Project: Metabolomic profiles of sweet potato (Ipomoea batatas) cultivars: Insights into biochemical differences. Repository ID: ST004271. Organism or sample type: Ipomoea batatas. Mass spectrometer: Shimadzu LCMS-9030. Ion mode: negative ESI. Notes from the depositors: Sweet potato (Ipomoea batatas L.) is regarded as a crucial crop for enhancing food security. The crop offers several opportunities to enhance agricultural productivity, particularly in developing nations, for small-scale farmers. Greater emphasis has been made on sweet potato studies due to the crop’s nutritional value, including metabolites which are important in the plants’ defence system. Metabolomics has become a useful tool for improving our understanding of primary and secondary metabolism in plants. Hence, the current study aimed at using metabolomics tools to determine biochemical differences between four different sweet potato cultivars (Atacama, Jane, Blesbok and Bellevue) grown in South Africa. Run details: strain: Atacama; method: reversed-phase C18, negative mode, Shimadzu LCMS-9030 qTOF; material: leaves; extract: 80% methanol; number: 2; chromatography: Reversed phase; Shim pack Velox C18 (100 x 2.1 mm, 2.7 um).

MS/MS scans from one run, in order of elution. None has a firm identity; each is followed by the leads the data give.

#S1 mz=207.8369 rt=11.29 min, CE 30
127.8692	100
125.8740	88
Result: Reads as inorganic or metal-containing ion. A better scan would help confirm this.

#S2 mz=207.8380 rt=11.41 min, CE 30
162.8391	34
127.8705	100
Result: Reads as inorganic or metal-containing ion. A better scan would help confirm this.

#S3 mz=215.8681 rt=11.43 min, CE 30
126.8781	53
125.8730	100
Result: Reads as inorganic or metal-containing ion. A better scan would help confirm this.

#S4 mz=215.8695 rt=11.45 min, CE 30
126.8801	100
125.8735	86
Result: Reads as inorganic or metal-containing ion. A better scan would help confirm this.

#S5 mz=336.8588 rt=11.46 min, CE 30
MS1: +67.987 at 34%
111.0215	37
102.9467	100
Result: Reads as inorganic or metal-containing ion. A better scan would help confirm this.

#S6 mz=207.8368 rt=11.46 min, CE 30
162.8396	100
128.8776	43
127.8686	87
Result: Reads as inorganic or metal-containing ion. A better scan would help confirm this.

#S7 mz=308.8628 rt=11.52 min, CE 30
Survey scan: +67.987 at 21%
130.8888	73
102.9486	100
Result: Reads as inorganic or metal-containing ion. A better scan would help confirm this.

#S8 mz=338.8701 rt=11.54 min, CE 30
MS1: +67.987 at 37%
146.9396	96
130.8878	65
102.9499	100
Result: Reads as inorganic or metal-containing ion.

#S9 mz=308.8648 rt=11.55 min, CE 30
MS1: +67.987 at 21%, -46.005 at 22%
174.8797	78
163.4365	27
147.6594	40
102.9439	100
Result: Reads as inorganic or metal-containing ion. A better scan would help confirm this.

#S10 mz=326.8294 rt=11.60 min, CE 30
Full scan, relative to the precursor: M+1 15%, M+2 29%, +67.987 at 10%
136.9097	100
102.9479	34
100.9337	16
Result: Reads as inorganic or metal-containing ion. A better scan would help confirm this.

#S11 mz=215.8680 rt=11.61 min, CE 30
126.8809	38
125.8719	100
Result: Reads as inorganic or metal-containing ion.

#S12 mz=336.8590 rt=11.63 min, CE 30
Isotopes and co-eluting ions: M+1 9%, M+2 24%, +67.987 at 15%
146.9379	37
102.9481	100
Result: Reads as inorganic or metal-containing ion.

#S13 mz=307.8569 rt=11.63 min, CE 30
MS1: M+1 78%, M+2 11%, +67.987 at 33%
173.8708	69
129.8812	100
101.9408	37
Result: Reads as inorganic or metal-containing ion. A better scan would help confirm this.

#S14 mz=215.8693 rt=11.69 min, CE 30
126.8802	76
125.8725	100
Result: Reads as inorganic or metal-containing ion. A better scan would help confirm this.

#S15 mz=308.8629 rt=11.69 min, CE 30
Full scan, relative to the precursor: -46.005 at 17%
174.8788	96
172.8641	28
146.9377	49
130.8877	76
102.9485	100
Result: Reads as inorganic or metal-containing ion.

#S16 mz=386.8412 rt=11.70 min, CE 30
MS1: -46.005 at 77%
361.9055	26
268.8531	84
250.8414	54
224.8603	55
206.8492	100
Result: Reads as inorganic or metal-containing ion.

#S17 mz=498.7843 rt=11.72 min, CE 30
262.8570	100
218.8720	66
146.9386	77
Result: Reads as inorganic or metal-containing ion.

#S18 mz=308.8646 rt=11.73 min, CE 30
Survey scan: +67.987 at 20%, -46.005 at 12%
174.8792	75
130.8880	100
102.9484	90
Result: Reads as inorganic or metal-containing ion.

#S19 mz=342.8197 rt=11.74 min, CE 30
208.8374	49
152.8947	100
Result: Reads as inorganic or metal-containing ion. A better scan would help confirm this.

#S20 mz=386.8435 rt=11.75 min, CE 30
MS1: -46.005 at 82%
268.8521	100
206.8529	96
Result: Reads as inorganic or metal-containing ion. A better scan would help confirm this.

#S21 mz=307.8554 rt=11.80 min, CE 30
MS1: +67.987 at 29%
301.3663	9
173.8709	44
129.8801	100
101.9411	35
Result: Reads as inorganic or metal-containing ion. A better scan would help confirm this.

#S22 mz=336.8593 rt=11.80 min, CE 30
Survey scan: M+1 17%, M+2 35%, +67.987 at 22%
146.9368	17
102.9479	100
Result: Reads as inorganic or metal-containing ion.

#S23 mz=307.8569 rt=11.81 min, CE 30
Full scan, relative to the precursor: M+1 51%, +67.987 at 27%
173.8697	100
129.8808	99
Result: Reads as inorganic or metal-containing ion. A better scan would help confirm this.

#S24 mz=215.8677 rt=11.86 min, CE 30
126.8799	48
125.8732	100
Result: Reads as inorganic or metal-containing ion.

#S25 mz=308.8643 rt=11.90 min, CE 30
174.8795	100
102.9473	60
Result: Reads as inorganic or metal-containing ion. A better scan would help confirm this.

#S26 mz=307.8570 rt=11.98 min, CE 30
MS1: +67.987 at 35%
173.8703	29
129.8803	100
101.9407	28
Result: Reads as inorganic or metal-containing ion. A better scan would help confirm this.

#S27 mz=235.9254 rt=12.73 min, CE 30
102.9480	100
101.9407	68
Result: Reads as inorganic or metal-containing ion. A better scan would help confirm this.
